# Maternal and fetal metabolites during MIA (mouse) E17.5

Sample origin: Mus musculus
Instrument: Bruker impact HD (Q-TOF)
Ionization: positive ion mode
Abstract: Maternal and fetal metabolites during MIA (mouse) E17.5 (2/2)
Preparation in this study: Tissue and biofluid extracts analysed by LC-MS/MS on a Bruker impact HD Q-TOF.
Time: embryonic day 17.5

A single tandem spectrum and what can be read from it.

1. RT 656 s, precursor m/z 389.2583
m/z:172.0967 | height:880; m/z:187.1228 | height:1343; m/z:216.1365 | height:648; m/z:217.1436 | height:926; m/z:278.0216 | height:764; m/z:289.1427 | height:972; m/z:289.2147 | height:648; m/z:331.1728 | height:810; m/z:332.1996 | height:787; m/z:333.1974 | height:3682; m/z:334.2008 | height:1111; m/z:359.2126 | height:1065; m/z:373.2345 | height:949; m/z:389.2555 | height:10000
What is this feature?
Fragments with one fitting formula: 172.0967 C8H14NO3+.
